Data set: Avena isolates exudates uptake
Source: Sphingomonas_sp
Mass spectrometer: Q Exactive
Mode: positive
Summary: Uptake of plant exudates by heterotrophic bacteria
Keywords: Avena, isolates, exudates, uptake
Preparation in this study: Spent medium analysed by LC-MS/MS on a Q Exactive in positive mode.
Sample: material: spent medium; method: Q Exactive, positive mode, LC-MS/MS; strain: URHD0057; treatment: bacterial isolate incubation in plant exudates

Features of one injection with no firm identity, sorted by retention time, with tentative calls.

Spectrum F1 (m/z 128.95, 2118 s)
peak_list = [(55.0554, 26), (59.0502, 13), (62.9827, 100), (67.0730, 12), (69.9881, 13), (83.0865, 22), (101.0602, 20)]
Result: Not annotated.

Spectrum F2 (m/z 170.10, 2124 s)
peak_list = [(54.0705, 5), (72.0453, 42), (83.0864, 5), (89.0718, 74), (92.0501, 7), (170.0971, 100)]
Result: Small ions: 83.0864 C6H11+.

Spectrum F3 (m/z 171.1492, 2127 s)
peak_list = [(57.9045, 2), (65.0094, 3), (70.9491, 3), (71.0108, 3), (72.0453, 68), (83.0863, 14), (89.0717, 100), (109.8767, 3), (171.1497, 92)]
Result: Small ions: 89.0717 C3H9N2O+, 83.0863 C6H11+, 72.0453 C3H6NO+.

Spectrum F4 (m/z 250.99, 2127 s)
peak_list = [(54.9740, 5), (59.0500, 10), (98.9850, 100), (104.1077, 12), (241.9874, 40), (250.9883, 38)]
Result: Likely inorganic or metal-containing ion.

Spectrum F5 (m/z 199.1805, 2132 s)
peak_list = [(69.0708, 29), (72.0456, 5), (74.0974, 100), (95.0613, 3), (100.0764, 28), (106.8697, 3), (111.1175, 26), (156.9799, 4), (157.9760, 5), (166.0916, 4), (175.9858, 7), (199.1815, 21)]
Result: Small ions: 111.1175 C8H15+, 100.0764 C5H10NO+, 74.0974 C4H12N+, 69.0708 C5H9+.

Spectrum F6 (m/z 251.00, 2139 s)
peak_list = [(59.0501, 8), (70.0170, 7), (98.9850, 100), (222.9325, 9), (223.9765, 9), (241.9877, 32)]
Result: Likely inorganic or metal-containing ion.

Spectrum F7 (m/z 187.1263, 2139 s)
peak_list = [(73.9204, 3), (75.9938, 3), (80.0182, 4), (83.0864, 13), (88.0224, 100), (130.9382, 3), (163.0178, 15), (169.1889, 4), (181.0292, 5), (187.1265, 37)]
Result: Small ions: 83.0864 C6H11+.

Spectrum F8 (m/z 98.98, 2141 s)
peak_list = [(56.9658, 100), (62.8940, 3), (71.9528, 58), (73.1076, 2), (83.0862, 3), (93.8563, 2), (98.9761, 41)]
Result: Likely inorganic or metal-containing ion.

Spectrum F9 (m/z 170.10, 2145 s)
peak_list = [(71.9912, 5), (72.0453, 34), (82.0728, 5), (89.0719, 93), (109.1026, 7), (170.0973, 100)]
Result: No confident match or formula.

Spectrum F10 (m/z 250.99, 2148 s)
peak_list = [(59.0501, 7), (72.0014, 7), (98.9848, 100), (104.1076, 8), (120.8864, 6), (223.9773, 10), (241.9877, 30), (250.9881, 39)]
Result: Likely inorganic or metal-containing ion.

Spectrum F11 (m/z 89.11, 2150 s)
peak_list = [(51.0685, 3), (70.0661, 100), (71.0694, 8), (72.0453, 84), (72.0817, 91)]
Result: Small ions: 72.0817 C4H10N+.

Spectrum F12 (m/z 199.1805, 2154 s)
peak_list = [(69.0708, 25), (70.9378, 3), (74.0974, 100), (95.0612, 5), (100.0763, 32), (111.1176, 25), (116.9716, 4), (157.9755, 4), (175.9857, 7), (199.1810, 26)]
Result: Small ions: 111.1176 C8H15+, 100.0763 C5H10NO+, 74.0974 C4H12N+, 69.0708 C5H9+.

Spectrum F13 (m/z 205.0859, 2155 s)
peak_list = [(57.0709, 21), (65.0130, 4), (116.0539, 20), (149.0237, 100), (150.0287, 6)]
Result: Small ions: 57.0709 C4H9+.

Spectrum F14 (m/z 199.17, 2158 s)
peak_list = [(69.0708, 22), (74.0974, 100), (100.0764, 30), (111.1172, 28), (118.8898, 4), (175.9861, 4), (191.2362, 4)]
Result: Small ions: 111.1172 C8H15+, 69.0708 C5H9+.

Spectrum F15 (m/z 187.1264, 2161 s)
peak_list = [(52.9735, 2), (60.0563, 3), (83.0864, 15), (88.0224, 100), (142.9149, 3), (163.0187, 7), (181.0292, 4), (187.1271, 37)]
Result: Small ions: 83.0864 C6H11+.

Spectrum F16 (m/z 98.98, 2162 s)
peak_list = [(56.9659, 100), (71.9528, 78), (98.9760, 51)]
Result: Likely inorganic or metal-containing ion.

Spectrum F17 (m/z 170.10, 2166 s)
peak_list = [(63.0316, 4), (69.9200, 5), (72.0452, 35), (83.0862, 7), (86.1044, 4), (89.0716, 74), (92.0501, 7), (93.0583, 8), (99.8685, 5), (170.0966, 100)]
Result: Small ions: 89.0716 C3H9N2O+, 83.0862 C6H11+.

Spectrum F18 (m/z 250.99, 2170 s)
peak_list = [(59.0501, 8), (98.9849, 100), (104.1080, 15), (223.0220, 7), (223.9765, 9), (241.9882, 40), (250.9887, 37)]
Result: Likely inorganic or metal-containing ion.

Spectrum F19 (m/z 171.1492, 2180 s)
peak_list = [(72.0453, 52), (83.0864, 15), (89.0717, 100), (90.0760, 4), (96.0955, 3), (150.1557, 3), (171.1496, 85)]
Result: Small ions: 89.0717 C3H9N2O+, 83.0864 C6H11+, 72.0453 C3H6NO+.

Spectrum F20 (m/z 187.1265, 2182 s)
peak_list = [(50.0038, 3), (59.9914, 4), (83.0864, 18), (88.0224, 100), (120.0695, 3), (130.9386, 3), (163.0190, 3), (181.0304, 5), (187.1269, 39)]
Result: Small ions: 83.0864 C6H11+.

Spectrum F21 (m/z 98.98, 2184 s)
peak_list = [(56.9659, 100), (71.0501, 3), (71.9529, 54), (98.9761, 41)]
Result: Likely inorganic or metal-containing ion.

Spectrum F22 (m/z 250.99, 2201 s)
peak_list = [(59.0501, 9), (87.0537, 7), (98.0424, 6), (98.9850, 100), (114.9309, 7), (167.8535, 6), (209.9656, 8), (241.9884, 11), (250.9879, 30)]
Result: Likely inorganic or metal-containing ion.
